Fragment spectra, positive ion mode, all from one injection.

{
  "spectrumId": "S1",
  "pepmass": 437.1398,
  "peakList": [[107.0488, 1000, "C7H7O+"], [108.0506, 93], [211.0573, 94], [245.0231, 72], [299.0856, 68], [317.1046, 94], [341.1050, 103], [353.0995, 179, "C20H17O6+ (loss of CH8O4)"], [354.0976, 64], [365.1398, 82]]
}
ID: [M+H]+ of C21H24O10; best candidate, uncertain: Nothofagin, O=C(CCc1ccc(O)cc1)c1c(O)cc(O)c(C2OC(CO)C(O)C(O)C2O)c1O. This scan alone may not settle the call. Eluted at 447 s.
Ranked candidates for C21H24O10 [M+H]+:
  Nothofagin, O=C(CCc1ccc(O)cc1)c1c(O)cc(O)c(C2OC(CO)C(O)C(O)C2O)c1O: 0.51
  other: 0.49

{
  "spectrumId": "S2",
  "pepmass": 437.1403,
  "peakList": [[84.0465, 70], [107.0489, 1000, "C7H7O+"], [108.0522, 91], [151.0367, 80], [193.0492, 76, "C10H9O4+"], [247.0605, 84, "C13H11O5+"], [275.0885, 95], [308.0610, 88], [317.0999, 173, "C17H17O6+"], [353.1024, 132, "C20H17O6+ (loss of CH8O4)"]]
}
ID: [M+H]+ of C21H24O10; a weak lead is Phloridzin, O=C(CCc1ccc(O)cc1)c1c(O)cc(O)cc1OC1OC(CO)C(O)C(O)C1O or something close to it. Likely class: Flavonoids. Eluted at 448 s.
Ranked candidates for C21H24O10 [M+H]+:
  Phloridzin, O=C(CCc1ccc(O)cc1)c1c(O)cc(O)cc1OC1OC(CO)C(O)C(O)C1O: 0.10
  O=C(CCc1cccc(O)c1)c1c(O)cc(O)cc1OC1OC(CO)C(O)C(O)C1O: 0.05
  O=C(CCc1ccc(OC2OC(CO)C(O)C(O)C2O)cc1)c1c(O)cc(O)cc1O: 0.03
  O=C(CCc1ccc(O)cc1)c1c(O)cc(O)cc1OC1OC(O)C(O)C(CO)C1O: 0.03
  other: 0.79

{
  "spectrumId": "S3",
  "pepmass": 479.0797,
  "peakList": [[95.0114, 88, "C5H3O2+"], [103.0385, 90, "C4H7O3+"], [141.0189, 150, "C6H5O4+"], [159.0312, 144], [161.0569, 72], [183.0487, 72, "C5H11O7+"], [205.0492, 70, "C11H9O4+"], [244.0434, 82], [303.0509, 1000, "C15H11O7+"], [304.0539, 222]]
}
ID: Likely Quercetin-3-O-glucuronide, O=C(O)C1OC(Oc2c(-c3ccc(O)c(O)c3)oc3cc(O)cc(O)c3c2=O)C(O)C(O)C1O or a close isomer (C21H18O13, [M+H]+). Likely class: Flavonoids. Eluted at 462 s.
Ranked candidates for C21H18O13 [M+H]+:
  Quercetin-3-O-glucuronide, O=C(O)C1OC(Oc2c(-c3ccc(O)c(O)c3)oc3cc(O)cc(O)c3c2=O)C(O)C(O)C1O: 0.87
  other: 0.13

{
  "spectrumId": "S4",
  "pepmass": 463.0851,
  "peakList": [[85.0275, 195, "C4H5O2+"], [103.0385, 73, "C4H7O3+"], [111.0078, 75, "C5H3O3+"], [119.1219, 63], [154.0249, 72], [165.0168, 70, "C8H5O4+"], [200.0182, 65], [287.0534, 1000, "C15H11O6+"], [288.0587, 164], [303.0506, 311, "C15H11O7+"]]
}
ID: [M+H]+ of C21H18O12; a weak lead is Kaempferol 3-glucuronide, O=C(O)C1OC(Oc2c(-c3ccc(O)cc3)oc3cc(O)cc(O)c3c2=O)C(O)C(O)C1O or something close to it. Likely class: Flavonoids. Eluted at 471 s.
Ranked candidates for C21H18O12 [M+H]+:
  Kaempferol 3-glucuronide, O=C(O)C1OC(Oc2c(-c3ccc(O)cc3)oc3cc(O)cc(O)c3c2=O)C(O)C(O)C1O: 0.18
  O=CC(O)C(O)C(O)C(O)C(=O)Oc1c(-c2ccc(O)cc2)oc2cc(O)cc(O)c2c1=O: 0.06
  other: 0.76

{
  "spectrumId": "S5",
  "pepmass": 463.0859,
  "peakList": [[85.0272, 106, "C4H5O2+"], [113.0247, 93], [121.0309, 80], [153.0183, 120, "C7H5O4+"], [156.8868, 83], [159.0284, 144, "C6H7O5+"], [287.0566, 1000, "C15H11O6+"], [288.0640, 163, "C15H12O6+•"], [303.0529, 309], [369.7645, 91]]
}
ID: [M+H]+ of C21H18O12; a weak lead is Kaempferol 3-glucuronide, O=C(O)C1OC(Oc2c(-c3ccc(O)cc3)oc3cc(O)cc(O)c3c2=O)C(O)C(O)C1O or something close to it. Likely class: Flavonoids. Eluted at 472 s.
Ranked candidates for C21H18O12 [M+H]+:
  Kaempferol 3-glucuronide, O=C(O)C1OC(Oc2c(-c3ccc(O)cc3)oc3cc(O)cc(O)c3c2=O)C(O)C(O)C1O: 0.19
  O=CC(O)C(O)C(O)C(O)C(=O)Oc1c(-c2ccc(O)cc2)oc2cc(O)cc(O)c2c1=O: 0.06
  other: 0.75

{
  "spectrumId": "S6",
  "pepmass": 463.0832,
  "peakList": [[86.0307, 103], [113.0241, 98, "C5H5O3+"], [117.0177, 106, "C4H5O4+"], [166.0165, 111], [287.0544, 1000, "C15H11O6+"], [288.0647, 258, "C15H12O6+•"], [288.1046, 111], [289.0534, 127, "C11H13O9+"], [303.0482, 814, "C15H11O7+"], [322.9493, 90]]
}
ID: C21H19O12+; most likely C21H18O12 as [M+H]+. No structure assigned. Likely class: Flavonoids. Eluted at 472 s.

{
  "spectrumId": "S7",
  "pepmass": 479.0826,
  "peakList": [[73.0286, 121, "C3H5O2+"], [85.0277, 121, "C4H5O2+"], [113.0220, 250, "C5H5O3+"], [129.0408, 96], [159.0263, 183], [303.0483, 1000, "C15H11O7+"], [304.0506, 387], [317.0643, 788, "C16H13O7+"], [318.0688, 237], [318.1294, 104]]
}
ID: [M+H]+ of C21H18O13; a weak lead is Quercetin-3-O-glucuronide, O=C(O)C1OC(Oc2c(-c3ccc(O)c(O)c3)oc3cc(O)cc(O)c3c2=O)C(O)C(O)C1O or something close to it. Likely class: Flavonoids. This scan alone may not settle the call. Eluted at 473 s.
Ranked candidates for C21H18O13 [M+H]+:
  Quercetin-3-O-glucuronide, O=C(O)C1OC(Oc2c(-c3ccc(O)c(O)c3)oc3cc(O)cc(O)c3c2=O)C(O)C(O)C1O: 0.56
  other: 0.44

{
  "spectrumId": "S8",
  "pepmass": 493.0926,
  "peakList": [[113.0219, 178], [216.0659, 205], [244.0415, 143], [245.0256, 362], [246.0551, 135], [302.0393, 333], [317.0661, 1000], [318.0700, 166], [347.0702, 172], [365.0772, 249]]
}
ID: Ion formula probably C22H21O13+. This scan alone may not settle the call. Eluted at 479 s.

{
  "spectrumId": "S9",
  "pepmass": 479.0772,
  "peakList": [[113.0210, 182], [141.0237, 128], [159.0315, 73], [205.0489, 106, "C11H9O4+"], [257.0434, 73, "C14H9O5+"], [265.1470, 122], [285.0373, 122, "C15H9O6+"], [302.0399, 95], [303.0500, 1000, "C15H11O7+"], [317.0630, 92, "C16H13O7+"]]
}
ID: [M+H]+ of C21H18O13; a weak lead is Quercetin-3-O-glucuronide, O=C(O)C1OC(Oc2c(-c3ccc(O)c(O)c3)oc3cc(O)cc(O)c3c2=O)C(O)C(O)C1O or something close to it. Likely class: Flavonoids. Eluted at 486 s.
Ranked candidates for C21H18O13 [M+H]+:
  Quercetin-3-O-glucuronide, O=C(O)C1OC(Oc2c(-c3ccc(O)c(O)c3)oc3cc(O)cc(O)c3c2=O)C(O)C(O)C1O: 0.35
  other: 0.65

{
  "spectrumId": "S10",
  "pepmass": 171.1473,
  "peakList": [[46.0371, 105], [46.0650, 777, "C2H8N+"], [47.0692, 107], [55.0544, 386, "C4H7+"], [72.0445, 1000, "C3H6NO+ (loss of C6H13N)"], [83.0846, 101, "C6H11+ (piece *C1CCCCC1)"], [89.0691, 332], [90.9452, 79], [111.9660, 73], [129.9733, 73]]
}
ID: [M+H]+ of C9H18N2O, probably 3-Cyclohexyl-1,1-dimethylurea, CN(C)C(=O)NC1CCCCC1. Likely class: Organic carbonic acids and derivatives. This scan alone may not settle the call. Eluted at 522 s.
Ranked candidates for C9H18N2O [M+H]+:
  3-Cyclohexyl-1,1-dimethylurea, CN(C)C(=O)NC1CCCCC1: 0.86
  other: 0.14

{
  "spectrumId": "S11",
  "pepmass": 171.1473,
  "peakList": [[46.0653, 459, "C2H8N+"], [55.0538, 300, "C4H7+"], [72.0439, 1000, "C3H6NO+ (loss of C6H13N)"], [83.0855, 375, "C6H11+ (piece *C1CCCCC1)"], [88.9791, 53], [89.0706, 347, "C3H9N2O+ (loss of C6H10)"], [89.9378, 62], [90.0729, 48], [149.9427, 53], [171.1481, 141, "C9H19N2O+ precursor"]]
}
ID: [M+H]+ of C9H18N2O, probably 3-Cyclohexyl-1,1-dimethylurea, CN(C)C(=O)NC1CCCCC1. Likely class: Organic carbonic acids and derivatives. Eluted at 523 s.
Ranked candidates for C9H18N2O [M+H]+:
  3-Cyclohexyl-1,1-dimethylurea, CN(C)C(=O)NC1CCCCC1: 0.81
  other: 0.19

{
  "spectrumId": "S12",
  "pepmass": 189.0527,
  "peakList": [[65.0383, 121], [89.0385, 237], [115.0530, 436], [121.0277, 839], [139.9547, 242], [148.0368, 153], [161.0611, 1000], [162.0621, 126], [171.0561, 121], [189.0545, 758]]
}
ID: Composition C11H9O3+; not identified further. This scan alone may not settle the call. Eluted at 534 s.

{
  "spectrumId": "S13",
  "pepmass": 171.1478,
  "peakList": [[46.0646, 1000, "C2H8N+"], [55.0546, 189, "C4H7+"], [72.0445, 438, "C3H6NO+ (loss of C6H13N)"], [73.0501, 131], [83.0840, 405], [89.0710, 305, "C3H9N2O+ (loss of C6H10)"], [95.0852, 87, "C7H11+ (loss of C2H8N2O)"], [132.0053, 123], [148.0191, 91], [171.1488, 280, "C9H19N2O+ precursor"]]
}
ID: [M+H]+ of C9H18N2O, probably 3-Cyclohexyl-1,1-dimethylurea, CN(C)C(=O)NC1CCCCC1. Likely class: Organic carbonic acids and derivatives. This scan alone may not settle the call. Eluted at 534 s.
Ranked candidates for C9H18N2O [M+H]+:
  3-Cyclohexyl-1,1-dimethylurea, CN(C)C(=O)NC1CCCCC1: 0.86
  other: 0.14

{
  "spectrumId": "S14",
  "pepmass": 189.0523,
  "peakList": [[65.0382, 225, "C5H5+"], [89.0382, 256, "C7H5+"], [115.0542, 685, "C9H7+ (loss of C2H2O3)"], [121.0282, 813, "C7H5O2+ (loss of C4H4O)"], [133.0649, 158, "C9H9O+ (loss of C2O2)"], [145.0634, 234, "C10H9O+ (loss of CO2)"], [161.0601, 770, "C10H9O2+ (loss of CO)"], [162.0635, 159], [171.0403, 172], [189.0534, 1000, "C11H9O3+ precursor"]]
}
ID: Likely Plumbagin, CC1=CC(=O)c2c(O)cccc2C1=O or a close isomer (C11H8O3, [M+H]+). Likely class: Naphthalenes. Eluted at 535 s.
Ranked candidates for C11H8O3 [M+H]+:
  Plumbagin, CC1=CC(=O)c2c(O)cccc2C1=O: 0.29
  Isoplumbagin, CC1=CC(=O)c2cccc(O)c2C1=O: 0.07
  other: 0.64

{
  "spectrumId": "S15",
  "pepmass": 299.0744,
  "peakList": [[45.0329, 75, "C2H5O+"], [79.0178, 84, "C5H3O+"], [107.0123, 81], [111.0425, 63], [129.0549, 75, "C6H9O3+"], [153.0185, 1000, "C7H5O4+"], [154.0187, 201], [179.0938, 63], [219.0628, 110], [253.1958, 65]]
}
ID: Ion formula probably C13H15O8+. This scan alone may not settle the call. Eluted at 543 s.

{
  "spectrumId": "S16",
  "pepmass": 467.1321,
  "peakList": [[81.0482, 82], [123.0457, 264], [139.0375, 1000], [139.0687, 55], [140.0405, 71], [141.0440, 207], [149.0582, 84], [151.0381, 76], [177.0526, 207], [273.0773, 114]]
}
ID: Ion formula probably C25H23O9+. This scan alone may not settle the call. Eluted at 579 s.

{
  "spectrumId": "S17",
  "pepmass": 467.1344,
  "peakList": [[125.0532, 93], [139.0029, 63], [139.0387, 1000, "C7H7O3+"], [140.0415, 75], [145.0307, 89], [149.0587, 91, "C9H9O2+"], [177.0548, 262, "C10H9O3+"], [250.9197, 71], [263.0671, 85], [273.0781, 114]]
}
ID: Ion formula probably C25H23O9+. This scan alone may not settle the call. Eluted at 579 s.

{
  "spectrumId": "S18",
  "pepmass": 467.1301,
  "peakList": [[106.8688, 50], [139.0382, 1000, "C7H7O3+"], [139.0693, 56], [140.0423, 215], [151.0376, 40, "C8H7O3+"], [177.0530, 137], [178.0607, 53], [273.0768, 42, "C15H13O5+"]]
}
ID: Ion formula probably C25H23O9+. This scan alone may not settle the call. Eluted at 580 s.

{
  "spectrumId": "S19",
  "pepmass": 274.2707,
  "peakList": [[57.0703, 99, "C4H9+"], [70.0655, 91], [71.0929, 53], [88.0759, 119], [97.9804, 59], [106.0859, 122], [137.1034, 65], [254.2755, 49], [274.2731, 1000, "C16H36NO2+ precursor"]]
}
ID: Ion formula probably C16H36NO2+. This scan alone may not settle the call. Eluted at 724 s.

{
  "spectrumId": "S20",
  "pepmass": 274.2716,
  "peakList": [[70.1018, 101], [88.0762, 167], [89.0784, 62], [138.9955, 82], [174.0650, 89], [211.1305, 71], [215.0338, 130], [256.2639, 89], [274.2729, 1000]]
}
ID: Ion formula probably C16H36NO2+. Eluted at 724 s.

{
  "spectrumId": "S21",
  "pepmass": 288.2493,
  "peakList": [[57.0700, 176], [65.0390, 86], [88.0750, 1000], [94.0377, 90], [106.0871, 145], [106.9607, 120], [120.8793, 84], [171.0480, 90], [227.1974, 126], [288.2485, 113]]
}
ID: By mass alone: 88.0750 C4H10NO+, 65.0390 C5H5+, 57.0700 C4H9+. Eluted at 764 s.

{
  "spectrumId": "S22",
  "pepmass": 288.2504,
  "peakList": [[70.0670, 105], [88.0756, 1000, "C4H10NO+"], [89.0780, 67], [106.0894, 108], [209.8795, 95], [227.1991, 90, "C14H27O2+ (loss of C2H7NO)"], [228.2065, 101], [243.0105, 90], [243.0641, 65], [261.0858, 88]]
}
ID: C16H34NO3+; most likely C16H33NO3 as [M+H]+. No structure assigned. This scan alone may not settle the call. Eluted at 765 s.
Ranked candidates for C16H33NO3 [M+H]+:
  Lauryl diethanolamide, CCCCCCCCCCCC(=O)N(CCO)CCO: 0.39
  other: 0.61

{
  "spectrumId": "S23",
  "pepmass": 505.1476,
  "peakList": [[124.0442, 68], [131.9386, 77], [317.0940, 111], [340.7206, 104], [343.0964, 1000], [344.0975, 542, "C14H18NO9+"], [345.1052, 184], [359.8046, 73], [407.7795, 97], [505.1544, 58]]
}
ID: Ion formula probably C23H25N2O11+. This scan alone may not settle the call. Eluted at 850 s.
Ranked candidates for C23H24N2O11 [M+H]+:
  O=C(O)c1cc(C=CN2CCc3cc(OC4OC(CO)C(O)C(O)C4O)c(O)cc32)cc(C(=O)O)n1: 0.08
  O=C(O)c1cc(C=CN2c3cc(O)c(OC4OC(CO)C(O)C(O)C4O)cc3CC2C(=O)O)ccn1: 0.07
  other: 0.85

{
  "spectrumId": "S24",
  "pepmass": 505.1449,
  "peakList": [[214.9198, 40], [298.1057, 42, "C17H16NO4+"], [328.0674, 50, "C13H14NO9+"], [343.0953, 1000], [343.1712, 42], [344.1017, 296], [344.1405, 50], [345.1127, 146]]
}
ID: Ion formula probably C23H25N2O11+. This scan alone may not settle the call. Eluted at 852 s.
Ranked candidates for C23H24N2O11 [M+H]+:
  O=C(O)c1cc(C=CN2CCc3cc(OC4OC(CO)C(O)C(O)C4O)c(O)cc32)cc(C(=O)O)n1: 0.08
  O=C(O)c1cc(C=CN2c3cc(O)c(OC4OC(CO)C(O)C(O)C4O)cc3CC2C(=O)O)ccn1: 0.07
  other: 0.85

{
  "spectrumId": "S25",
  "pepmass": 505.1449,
  "peakList": [[88.0775, 117], [314.0938, 76], [315.1011, 110], [343.0955, 1000], [343.1467, 124], [344.1047, 384], [345.1000, 241], [345.1189, 186, "C15H21O9+"], [351.0667, 94, "C11H15N2O11+"], [505.1488, 200, "C23H25N2O11+ precursor"]]
}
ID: Ion formula probably C23H25N2O11+. This scan alone may not settle the call. Eluted at 855 s.
Ranked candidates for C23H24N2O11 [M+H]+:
  O=C(O)c1cc(C=CN2CCc3cc(OC4OC(CO)C(O)C(O)C4O)c(O)cc32)cc(C(=O)O)n1: 0.07
  O=C(O)c1cc(C=CN2c3cc(O)c(OC4OC(CO)C(O)C(O)C4O)cc3CC2C(=O)O)ccn1: 0.06
  other: 0.87

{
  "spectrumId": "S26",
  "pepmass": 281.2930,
  "peakList": [[84.0668, 304], [95.0854, 57, "C7H11+"], [97.0758, 622, "C5H9N2+"], [98.0818, 102], [111.0926, 120, "C6H11N2+"], [195.1863, 57, "C12H23N2+ (loss of C6H14)"], [201.0575, 66], [210.1941, 73], [215.9282, 57], [281.2960, 1000, "C18H37N2+ precursor"]]
}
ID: Ion formula probably C18H37N2+. This scan alone may not settle the call. Eluted at 949 s.

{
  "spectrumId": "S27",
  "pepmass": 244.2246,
  "peakList": [[55.0531, 137, "C4H7+"], [57.0686, 192, "C4H9+"], [62.0597, 1000, "C2H8NO+"], [63.0673, 155], [83.0849, 93, "C6H11+"], [105.0827, 150], [109.0983, 122], [183.1701, 119], [226.2130, 88], [227.2096, 91]]
}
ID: [M+H]+ of C14H29NO2; a weak lead is N-lauroylethanolamine, CCCCCCCCCCCC(=O)NCCO or something close to it. Eluted at 988 s.
Ranked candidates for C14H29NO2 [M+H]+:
  N-lauroylethanolamine, CCCCCCCCCCCC(=O)NCCO: 0.36
  other: 0.64

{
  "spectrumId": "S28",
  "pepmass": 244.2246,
  "peakList": [[45.0326, 109, "C2H5O+"], [57.0691, 387, "C4H9+"], [62.0608, 1000, "C2H8NO+"], [63.0635, 96], [64.0668, 76], [71.0835, 102], [81.0706, 93, "C6H9+"], [85.1017, 111, "C6H13+"], [95.0846, 117, "C7H11+"], [227.2001, 71, "C14H27O2+ (loss of NH3)"]]
}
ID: Likely N-lauroylethanolamine, CCCCCCCCCCCC(=O)NCCO or a close isomer (C14H29NO2, [M+H]+). Likely class: Organonitrogen compounds. Eluted at 989 s.
Ranked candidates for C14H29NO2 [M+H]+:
  N-lauroylethanolamine, CCCCCCCCCCCC(=O)NCCO: 0.89
  other: 0.11

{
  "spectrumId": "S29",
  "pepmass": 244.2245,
  "peakList": [[57.0697, 347, "C4H9+"], [57.0873, 45], [62.0603, 1000, "C2H8NO+"], [71.0867, 118, "C5H11+"], [81.0680, 52], [95.0895, 50], [226.2147, 79, "C14H28NO+ (loss of H2O)"]]
}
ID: Likely N-lauroylethanolamine, CCCCCCCCCCCC(=O)NCCO or a close isomer (C14H29NO2, [M+H]+). This scan alone may not settle the call. Eluted at 989 s.
Ranked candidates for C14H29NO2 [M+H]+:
  N-lauroylethanolamine, CCCCCCCCCCCC(=O)NCCO: 0.40
  other: 0.60

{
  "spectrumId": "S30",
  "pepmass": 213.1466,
  "peakList": [[51.0214, 97], [55.0535, 201, "C4H7+"], [58.0718, 91], [85.0636, 86, "C5H9O+"], [111.0443, 1000, "C6H7O2+"], [125.0575, 115], [125.0778, 81], [135.1178, 371, "C10H15+ (loss of C2H6O3)"], [140.0757, 79], [145.0988, 86]]
}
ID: Ion formula probably C12H21O3+. Eluted at 990 s.

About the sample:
Sample origin: Nepenthes x ventrata
Acquired on: Bruker Daltonics maXis series
Preparation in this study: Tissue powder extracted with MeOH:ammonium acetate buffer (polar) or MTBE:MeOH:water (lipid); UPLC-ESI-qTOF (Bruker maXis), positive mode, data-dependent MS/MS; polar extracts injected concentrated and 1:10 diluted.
This injection: time: 72 h; extract: polar (methanol buffer); method: diluted 1:10 injection, positive mode; treatment: untreated (no prey); material: leaf blade
Title: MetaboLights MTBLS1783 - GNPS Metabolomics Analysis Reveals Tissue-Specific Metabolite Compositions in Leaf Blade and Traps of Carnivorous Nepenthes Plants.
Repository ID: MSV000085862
